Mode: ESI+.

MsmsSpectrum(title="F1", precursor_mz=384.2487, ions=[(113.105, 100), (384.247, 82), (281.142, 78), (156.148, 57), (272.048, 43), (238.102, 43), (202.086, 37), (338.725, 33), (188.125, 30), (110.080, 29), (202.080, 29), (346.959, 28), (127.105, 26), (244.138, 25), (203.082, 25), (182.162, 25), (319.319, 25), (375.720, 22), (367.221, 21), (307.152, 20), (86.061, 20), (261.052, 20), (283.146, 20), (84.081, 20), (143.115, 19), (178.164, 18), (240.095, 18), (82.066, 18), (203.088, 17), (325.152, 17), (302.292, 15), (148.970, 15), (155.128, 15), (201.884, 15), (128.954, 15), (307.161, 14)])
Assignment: Mass differences fit NH3 to 367.221. Retention time: 14.6 min. Collision energy 15.

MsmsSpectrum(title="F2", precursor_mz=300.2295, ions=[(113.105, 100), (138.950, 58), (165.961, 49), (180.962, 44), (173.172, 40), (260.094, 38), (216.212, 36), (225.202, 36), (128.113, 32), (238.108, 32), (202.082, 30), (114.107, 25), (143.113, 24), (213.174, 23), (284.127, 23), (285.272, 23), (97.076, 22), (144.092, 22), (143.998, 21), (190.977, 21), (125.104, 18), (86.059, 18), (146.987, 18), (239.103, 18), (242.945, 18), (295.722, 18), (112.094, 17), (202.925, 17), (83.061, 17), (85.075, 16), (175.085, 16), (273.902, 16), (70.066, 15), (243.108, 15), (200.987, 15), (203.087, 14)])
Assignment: No confident match or formula. The spectrum may be mixed. Retention time: 14.6 min. Collision energy 15.

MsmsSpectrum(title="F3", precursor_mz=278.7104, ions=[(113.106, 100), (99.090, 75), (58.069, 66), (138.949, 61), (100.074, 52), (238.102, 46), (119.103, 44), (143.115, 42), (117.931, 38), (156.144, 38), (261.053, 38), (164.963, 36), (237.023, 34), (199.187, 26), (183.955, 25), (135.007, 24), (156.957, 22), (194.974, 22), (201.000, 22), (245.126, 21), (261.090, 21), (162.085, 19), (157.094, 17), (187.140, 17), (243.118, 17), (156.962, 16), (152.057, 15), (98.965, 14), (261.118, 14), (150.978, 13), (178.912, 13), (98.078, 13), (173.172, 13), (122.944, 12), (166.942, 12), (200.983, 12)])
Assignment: Unknown. Retention time: 14.6 min. Collision energy 15.

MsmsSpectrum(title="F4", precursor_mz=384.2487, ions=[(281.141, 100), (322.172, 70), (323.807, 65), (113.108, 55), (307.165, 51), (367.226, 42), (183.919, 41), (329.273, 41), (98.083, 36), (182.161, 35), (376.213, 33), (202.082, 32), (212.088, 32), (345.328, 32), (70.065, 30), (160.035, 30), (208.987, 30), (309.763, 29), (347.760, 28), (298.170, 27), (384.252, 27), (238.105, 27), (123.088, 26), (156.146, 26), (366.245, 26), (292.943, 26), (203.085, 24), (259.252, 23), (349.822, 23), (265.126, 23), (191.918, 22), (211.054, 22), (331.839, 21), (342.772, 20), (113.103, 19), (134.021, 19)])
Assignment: No annotation. Retention time: 14.6 min. Collision energy 15.

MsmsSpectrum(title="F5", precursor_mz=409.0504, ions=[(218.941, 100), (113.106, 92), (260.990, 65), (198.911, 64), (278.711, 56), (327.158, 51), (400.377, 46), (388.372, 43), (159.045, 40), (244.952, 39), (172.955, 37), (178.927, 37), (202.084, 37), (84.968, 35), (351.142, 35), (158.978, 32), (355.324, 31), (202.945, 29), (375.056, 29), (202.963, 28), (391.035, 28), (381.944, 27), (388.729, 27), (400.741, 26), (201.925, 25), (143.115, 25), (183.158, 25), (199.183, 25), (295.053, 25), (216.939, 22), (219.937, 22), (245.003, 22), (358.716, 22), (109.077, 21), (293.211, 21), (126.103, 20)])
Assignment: Unassigned. The spectrum may be mixed. Retention time: 14.6 min. Collision energy 15.

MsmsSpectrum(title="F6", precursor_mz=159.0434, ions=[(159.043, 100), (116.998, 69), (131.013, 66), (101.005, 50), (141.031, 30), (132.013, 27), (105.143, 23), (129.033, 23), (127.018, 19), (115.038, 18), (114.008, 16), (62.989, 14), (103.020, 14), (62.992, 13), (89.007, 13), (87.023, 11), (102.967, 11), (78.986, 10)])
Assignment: Mass differences fit C2H4 to 131.013, CH2O to 129.033, CH4O to 127.018. Retention time: 14.6 min. Collision energy 15.

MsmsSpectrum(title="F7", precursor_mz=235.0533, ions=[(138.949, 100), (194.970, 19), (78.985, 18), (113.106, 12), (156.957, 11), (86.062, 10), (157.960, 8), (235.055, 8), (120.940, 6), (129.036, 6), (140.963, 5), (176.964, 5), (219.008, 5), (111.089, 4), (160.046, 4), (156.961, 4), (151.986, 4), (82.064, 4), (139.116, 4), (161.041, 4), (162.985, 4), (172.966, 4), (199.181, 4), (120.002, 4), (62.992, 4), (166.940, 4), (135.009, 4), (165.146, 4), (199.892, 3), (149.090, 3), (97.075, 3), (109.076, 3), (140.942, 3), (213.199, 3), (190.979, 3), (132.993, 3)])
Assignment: No confident match or formula. Retention time: 14.6 min. Collision energy 15.

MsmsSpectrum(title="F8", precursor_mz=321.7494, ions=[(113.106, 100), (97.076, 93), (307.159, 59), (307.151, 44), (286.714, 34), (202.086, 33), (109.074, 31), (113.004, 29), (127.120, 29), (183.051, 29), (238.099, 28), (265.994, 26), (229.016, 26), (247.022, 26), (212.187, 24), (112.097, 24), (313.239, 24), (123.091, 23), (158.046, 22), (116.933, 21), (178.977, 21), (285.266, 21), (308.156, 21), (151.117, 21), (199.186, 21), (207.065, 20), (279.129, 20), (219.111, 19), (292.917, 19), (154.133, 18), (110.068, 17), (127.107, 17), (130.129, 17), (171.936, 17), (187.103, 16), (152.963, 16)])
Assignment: Mass differences fit H2O + NH3 to 286.714. The spectrum may be mixed. Retention time: 14.6 min. Collision energy 15.

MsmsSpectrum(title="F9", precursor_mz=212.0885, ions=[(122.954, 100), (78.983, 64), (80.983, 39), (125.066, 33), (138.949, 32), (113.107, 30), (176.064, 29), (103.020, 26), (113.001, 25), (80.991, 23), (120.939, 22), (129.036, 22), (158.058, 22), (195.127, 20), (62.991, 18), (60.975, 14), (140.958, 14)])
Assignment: Mass differences fit 3 H2O to 158.058. Retention time: 14.7 min. Collision energy 15.

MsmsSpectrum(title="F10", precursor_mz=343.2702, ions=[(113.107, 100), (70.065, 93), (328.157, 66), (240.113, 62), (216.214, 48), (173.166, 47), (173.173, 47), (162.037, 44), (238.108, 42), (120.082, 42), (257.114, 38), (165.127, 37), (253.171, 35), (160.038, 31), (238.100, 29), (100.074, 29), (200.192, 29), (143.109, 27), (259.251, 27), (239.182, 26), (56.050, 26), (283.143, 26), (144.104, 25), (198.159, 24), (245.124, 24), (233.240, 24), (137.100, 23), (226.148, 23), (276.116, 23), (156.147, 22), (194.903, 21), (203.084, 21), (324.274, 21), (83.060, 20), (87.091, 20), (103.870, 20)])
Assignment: Unknown. The spectrum may be mixed. Retention time: 14.7 min. Collision energy 15.

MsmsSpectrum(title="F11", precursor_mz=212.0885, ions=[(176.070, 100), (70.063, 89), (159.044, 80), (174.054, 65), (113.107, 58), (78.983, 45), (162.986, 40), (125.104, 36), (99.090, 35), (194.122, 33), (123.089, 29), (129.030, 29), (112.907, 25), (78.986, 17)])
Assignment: Unknown. Retention time: 14.7 min. Collision energy 15.

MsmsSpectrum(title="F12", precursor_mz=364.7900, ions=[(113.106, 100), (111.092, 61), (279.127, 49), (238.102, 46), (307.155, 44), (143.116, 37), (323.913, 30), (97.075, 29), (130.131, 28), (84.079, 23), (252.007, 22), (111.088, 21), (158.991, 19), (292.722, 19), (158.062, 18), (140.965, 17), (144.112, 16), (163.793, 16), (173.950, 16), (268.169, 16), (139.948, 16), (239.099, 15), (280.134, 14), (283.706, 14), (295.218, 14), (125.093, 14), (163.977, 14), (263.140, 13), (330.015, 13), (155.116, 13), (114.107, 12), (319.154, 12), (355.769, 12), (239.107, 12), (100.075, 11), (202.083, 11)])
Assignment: Unknown. The spectrum may be mixed. Retention time: 14.7 min. Collision energy 15.

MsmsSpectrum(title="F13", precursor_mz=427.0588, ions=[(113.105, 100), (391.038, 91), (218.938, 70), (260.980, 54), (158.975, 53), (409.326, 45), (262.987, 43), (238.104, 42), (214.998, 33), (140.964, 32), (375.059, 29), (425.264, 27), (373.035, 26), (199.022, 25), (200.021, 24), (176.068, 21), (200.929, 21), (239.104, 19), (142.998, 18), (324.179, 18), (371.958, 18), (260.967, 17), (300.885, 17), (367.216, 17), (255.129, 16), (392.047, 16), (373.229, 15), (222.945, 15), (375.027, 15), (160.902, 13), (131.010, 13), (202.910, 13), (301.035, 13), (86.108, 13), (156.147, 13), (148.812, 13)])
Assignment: Mass differences fit 2 H2O to 391.038. Retention time: 14.7 min. Collision energy 15.

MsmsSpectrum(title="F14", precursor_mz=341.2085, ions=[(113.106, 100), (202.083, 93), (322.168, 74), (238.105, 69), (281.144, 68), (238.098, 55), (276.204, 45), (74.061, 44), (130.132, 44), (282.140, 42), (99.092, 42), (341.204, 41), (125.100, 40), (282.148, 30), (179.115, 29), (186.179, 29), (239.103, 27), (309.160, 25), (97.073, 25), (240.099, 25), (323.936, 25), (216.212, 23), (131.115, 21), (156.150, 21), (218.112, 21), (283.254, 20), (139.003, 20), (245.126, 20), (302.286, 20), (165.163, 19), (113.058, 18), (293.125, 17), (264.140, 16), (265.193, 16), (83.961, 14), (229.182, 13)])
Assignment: Unknown. Retention time: 14.7 min. Collision energy 15.

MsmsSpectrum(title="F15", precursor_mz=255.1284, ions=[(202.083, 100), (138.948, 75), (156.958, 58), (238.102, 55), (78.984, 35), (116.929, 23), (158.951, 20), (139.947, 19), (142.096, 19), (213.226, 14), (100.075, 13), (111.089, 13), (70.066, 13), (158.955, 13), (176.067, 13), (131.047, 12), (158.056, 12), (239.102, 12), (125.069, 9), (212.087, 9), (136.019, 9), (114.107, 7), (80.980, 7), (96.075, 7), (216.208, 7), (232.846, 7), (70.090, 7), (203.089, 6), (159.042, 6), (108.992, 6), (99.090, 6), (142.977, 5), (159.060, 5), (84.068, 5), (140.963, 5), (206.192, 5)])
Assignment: Mass differences fit NH3 to 238.102. Retention time: 14.7 min. Collision energy 15.

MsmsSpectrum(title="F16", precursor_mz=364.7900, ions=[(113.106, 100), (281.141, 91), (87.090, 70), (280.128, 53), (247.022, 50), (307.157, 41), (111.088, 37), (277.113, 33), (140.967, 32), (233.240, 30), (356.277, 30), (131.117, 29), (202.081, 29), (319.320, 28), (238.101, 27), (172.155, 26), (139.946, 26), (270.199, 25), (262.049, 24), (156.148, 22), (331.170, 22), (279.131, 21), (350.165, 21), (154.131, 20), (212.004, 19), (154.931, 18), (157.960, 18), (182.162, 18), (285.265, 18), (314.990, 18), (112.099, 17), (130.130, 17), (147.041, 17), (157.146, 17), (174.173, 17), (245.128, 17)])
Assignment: No annotation. The spectrum may be mixed. Retention time: 14.7 min. Collision energy 15.

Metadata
Acquired on: Waters SYNAPT G2-S
